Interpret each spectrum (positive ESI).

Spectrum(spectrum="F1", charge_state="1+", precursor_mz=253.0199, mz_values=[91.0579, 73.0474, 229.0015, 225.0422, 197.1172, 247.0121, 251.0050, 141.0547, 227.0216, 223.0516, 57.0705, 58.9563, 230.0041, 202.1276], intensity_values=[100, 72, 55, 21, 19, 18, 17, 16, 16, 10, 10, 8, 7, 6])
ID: Probably not a sample metabolite as such: iron adduct ion, FeC7H17O4S+. It comes off at 15.7 min.

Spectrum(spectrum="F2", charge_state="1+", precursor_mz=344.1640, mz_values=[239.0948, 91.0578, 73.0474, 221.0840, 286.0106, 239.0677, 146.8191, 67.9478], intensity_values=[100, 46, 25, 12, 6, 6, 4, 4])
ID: Formula candidates: C15H26N3O4S+ (score 0.41, explains 60%). It comes off at 15.7 min.

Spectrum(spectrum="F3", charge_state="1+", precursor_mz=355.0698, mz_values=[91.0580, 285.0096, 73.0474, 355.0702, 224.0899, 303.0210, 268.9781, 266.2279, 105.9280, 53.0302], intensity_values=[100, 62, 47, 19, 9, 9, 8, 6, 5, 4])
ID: Likely siloxane background ion. It comes off at 15.7 min.

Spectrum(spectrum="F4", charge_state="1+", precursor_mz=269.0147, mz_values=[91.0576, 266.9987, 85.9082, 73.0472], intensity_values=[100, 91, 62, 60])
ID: Likely siloxane background ion. A better scan would help confirm this. It comes off at 15.7 min.

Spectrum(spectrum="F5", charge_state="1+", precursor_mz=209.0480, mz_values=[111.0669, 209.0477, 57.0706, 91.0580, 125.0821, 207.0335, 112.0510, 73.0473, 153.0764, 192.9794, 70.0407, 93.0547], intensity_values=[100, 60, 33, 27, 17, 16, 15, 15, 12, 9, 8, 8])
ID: Likely metal adduct ion. A better scan would help confirm this. It comes off at 15.6 min.

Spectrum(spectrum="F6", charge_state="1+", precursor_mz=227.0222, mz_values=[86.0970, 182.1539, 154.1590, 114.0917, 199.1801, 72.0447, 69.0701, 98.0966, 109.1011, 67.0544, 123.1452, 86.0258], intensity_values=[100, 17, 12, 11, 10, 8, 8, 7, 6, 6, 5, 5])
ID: By mass alone: 72.0447 C3H6NO+, 69.0701 C5H9+, 67.0544 C5H7+. It comes off at 15.6 min.

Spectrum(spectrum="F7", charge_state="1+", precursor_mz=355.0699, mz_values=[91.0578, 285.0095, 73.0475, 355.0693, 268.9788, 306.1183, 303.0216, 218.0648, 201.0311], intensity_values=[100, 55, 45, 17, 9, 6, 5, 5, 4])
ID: Likely siloxane background ion. It comes off at 15.6 min.

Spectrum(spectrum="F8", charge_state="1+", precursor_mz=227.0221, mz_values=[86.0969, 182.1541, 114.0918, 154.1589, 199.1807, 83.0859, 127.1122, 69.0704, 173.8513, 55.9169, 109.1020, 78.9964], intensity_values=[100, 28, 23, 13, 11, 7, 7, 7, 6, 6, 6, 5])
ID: By mass alone: 69.0704 C5H9+. It comes off at 15.7 min.

Spectrum(spectrum="F9", charge_state="1+", precursor_mz=234.1714, mz_values=[161.0824, 137.0823, 178.1089, 57.0706, 227.0224, 234.1703, 95.0609, 211.0275, 179.0931, 120.0557, 96.0561, 98.0970, 193.1451, 68.0501, 69.0454, 229.0006, 222.2632, 110.0718, 121.0632], intensity_values=[100, 82, 35, 34, 32, 26, 18, 17, 11, 10, 6, 6, 5, 5, 4, 4, 4, 4, 3], assignment=["C8H9N4+ loss of C4H11N", "C6H9N4+ loss of C6H11N", "C8H12N5+ loss of C4H8", "C4H9+", "", "precursor", "C5H7N2+", "", "", "C6H6N3+", "C4H6N3+", "C6H12N+", "C10H17N4+ loss of C2H3N", "C4H6N+", "C3H5N2+", "", "", "", ""])
ID: Ion C12H20N5+, likely [M+H]+ of C12H19N5; structure open. It comes off at 15.5 min.

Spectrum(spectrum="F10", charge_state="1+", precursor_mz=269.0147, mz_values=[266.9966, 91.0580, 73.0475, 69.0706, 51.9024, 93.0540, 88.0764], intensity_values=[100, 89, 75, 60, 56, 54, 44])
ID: Likely siloxane background ion. A better scan would help confirm this. It comes off at 15.6 min.

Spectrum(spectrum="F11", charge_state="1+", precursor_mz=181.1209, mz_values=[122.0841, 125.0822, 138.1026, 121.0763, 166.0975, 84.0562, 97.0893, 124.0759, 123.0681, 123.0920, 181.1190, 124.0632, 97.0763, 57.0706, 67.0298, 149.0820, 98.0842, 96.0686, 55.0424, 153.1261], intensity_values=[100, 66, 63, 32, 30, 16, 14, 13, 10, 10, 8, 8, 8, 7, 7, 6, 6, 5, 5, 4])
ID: By mass alone: 125.0822 C5H9N4+, 124.0759 C7H10NO+, 123.0920 C7H11N2+, 121.0763 C7H9N2+, 84.0562 C3H6N3+. It comes off at 15.6 min.

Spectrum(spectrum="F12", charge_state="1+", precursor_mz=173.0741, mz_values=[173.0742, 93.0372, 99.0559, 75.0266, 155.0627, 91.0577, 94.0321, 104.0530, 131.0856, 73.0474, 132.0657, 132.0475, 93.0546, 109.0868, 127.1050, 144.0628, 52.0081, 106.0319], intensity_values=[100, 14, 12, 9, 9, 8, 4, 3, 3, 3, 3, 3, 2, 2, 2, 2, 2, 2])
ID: Formula candidates: C7H13N2OS+ (score 0.77, explains 48%). Assuming C7H13N2OS+: main product ions: 132.0475 C5H10NOS+, 106.0319 C3H8NOS+, 104.0530 C4H10NS+, 99.0559 C4H7N2O+, 94.0321 C2H8NOS+, 93.0372 C3H9OS+, 91.0577 C4H11S+, 75.0266 C3H7S+. It comes off at 15.5 min.

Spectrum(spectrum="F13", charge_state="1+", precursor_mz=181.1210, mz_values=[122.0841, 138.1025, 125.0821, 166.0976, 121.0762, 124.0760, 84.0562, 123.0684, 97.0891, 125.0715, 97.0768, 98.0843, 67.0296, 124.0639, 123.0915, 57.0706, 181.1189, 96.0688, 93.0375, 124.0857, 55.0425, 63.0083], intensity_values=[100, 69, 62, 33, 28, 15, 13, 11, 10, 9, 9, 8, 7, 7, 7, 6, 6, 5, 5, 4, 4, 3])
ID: By mass alone: 166.0976 C8H12N3O+, 125.0715 C6H9N2O+, 124.0760 C7H10NO+, 121.0762 C7H9N2+, 84.0562 C3H6N3+. It comes off at 15.7 min.

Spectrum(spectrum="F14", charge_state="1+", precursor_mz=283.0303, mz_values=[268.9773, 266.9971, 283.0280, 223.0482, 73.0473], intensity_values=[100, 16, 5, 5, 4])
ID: Likely inorganic or metal-containing ion. It comes off at 15.6 min.

Spectrum(spectrum="F15", charge_state="1+", precursor_mz=234.1713, mz_values=[161.0822, 137.0822, 178.1089, 227.0222, 57.0706, 234.1688, 211.0271, 95.0608, 179.0930, 120.0559, 193.1456, 68.0499, 96.0560, 69.0454, 98.0968, 110.0715, 93.0453], intensity_values=[100, 81, 41, 34, 31, 20, 19, 16, 10, 8, 6, 5, 5, 5, 4, 4, 3], assignment=["C8H9N4+ loss of C4H11N", "C6H9N4+ loss of C6H11N", "C8H12N5+ loss of C4H8", "", "C4H9+", "", "", "C5H7N2+", "", "C6H6N3+", "C10H17N4+ loss of C2H3N", "C4H6N+", "C4H6N3+", "C3H5N2+", "C6H12N+", "", ""])
ID: Ion C12H20N5+, likely [M+H]+ of C12H19N5; structure open. It comes off at 15.6 min.

Spectrum(spectrum="F16", charge_state="1+", precursor_mz=171.1492, mz_values=[89.0714, 72.0450, 171.1489, 130.0685, 91.0579, 83.0861, 73.0474, 55.0550, 114.0739, 69.0704, 97.0762, 98.0798], intensity_values=[100, 92, 89, 52, 49, 27, 27, 12, 12, 4, 4, 3], assignment=["C3H9N2O+ loss of C6H10", "C3H6NO+ loss of C6H13N", "precursor", "", "", "C6H11+ loss of C3H8N2O", "", "C4H7+", "", "", "", ""])
ID: [M+H]+ of C9H18N2O; a weak lead is 3-Cyclohexyl-1,1-dimethylurea, CN(C)C(=O)NC1CCCCC1 or something close to it. It comes off at 15.7 min.
Candidates for C9H18N2O [M+H]+, with the chance of each: 3-Cyclohexyl-1,1-dimethylurea, CN(C)C(=O)NC1CCCCC1: 0.41 | none of these: 0.59

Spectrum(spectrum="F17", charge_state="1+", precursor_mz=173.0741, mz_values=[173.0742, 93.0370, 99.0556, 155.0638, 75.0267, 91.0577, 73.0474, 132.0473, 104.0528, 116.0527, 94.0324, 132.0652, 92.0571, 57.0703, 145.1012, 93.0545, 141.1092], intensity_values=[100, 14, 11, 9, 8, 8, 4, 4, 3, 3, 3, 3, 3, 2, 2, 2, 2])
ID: Neutral losses: H2O to 155.0638. Formula candidates: C7H13N2OS+ (score 0.77, explains 52%). Assuming C7H13N2OS+: fragment formulas: 155.0638 C7H11N2S+, 132.0473 C5H10NOS+, 116.0527 C5H10NS+, 104.0528 C4H10NS+, 99.0556 C4H7N2O+, 94.0324 C2H8NOS+, 93.0370 C3H9OS+, 91.0577 C4H11S+, 75.0267 C3H7S+, 57.0703 C4H9+. It comes off at 15.6 min.

Spectrum(spectrum="F18", charge_state="1+", precursor_mz=234.1714, mz_values=[161.0823, 137.0823, 178.1090, 227.0223, 57.0706, 234.1695, 211.0273, 95.0608, 179.0932, 120.0560, 96.0560, 193.1454, 98.0969, 68.0503, 69.0455], intensity_values=[100, 83, 44, 36, 31, 23, 23, 19, 13, 10, 8, 7, 6, 4, 4], assignment=["C8H9N4+ loss of C4H11N", "C6H9N4+ loss of C6H11N", "C8H12N5+ loss of C4H8", "", "C4H9+", "precursor", "", "C5H7N2+", "", "C6H6N3+", "C4H6N3+", "C10H17N4+ loss of C2H3N", "C6H12N+", "", ""])
ID: Ion C12H20N5+, likely [M+H]+ of C12H19N5; structure open. It comes off at 15.7 min.

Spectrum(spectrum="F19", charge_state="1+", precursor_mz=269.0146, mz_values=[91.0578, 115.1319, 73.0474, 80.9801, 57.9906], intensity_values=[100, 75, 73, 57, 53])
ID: Likely siloxane background ion. A better scan would help confirm this. It comes off at 15.7 min.

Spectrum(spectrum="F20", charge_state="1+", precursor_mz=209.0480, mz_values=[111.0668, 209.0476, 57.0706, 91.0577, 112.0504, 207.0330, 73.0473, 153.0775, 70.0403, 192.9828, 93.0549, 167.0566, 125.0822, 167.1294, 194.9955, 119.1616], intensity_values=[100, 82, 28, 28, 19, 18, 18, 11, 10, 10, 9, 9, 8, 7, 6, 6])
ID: Likely metal adduct ion. A better scan would help confirm this. It comes off at 15.7 min.

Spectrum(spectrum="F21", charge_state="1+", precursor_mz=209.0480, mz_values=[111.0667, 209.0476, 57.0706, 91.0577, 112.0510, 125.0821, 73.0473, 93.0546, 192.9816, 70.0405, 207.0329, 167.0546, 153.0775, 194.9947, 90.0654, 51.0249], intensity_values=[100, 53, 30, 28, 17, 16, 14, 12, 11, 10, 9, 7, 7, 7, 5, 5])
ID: Likely metal adduct ion. A better scan would help confirm this. It comes off at 15.6 min.

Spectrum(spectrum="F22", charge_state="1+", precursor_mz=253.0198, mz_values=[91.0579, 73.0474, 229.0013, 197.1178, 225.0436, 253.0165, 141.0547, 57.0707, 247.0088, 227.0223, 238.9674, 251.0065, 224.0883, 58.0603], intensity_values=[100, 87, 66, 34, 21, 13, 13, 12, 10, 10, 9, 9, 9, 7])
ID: Probably not a sample metabolite as such: iron adduct ion, FeC7H17O4S+. It comes off at 15.6 min.

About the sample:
Acquired on: Q Exactive HF
Preparation in this study: Culture supernatant extracted by solid phase extraction (PPL); untargeted LC-MS/MS on Q Exactive HF.
Sample: extract: solid phase extraction (PPL); run type: medium control
Study: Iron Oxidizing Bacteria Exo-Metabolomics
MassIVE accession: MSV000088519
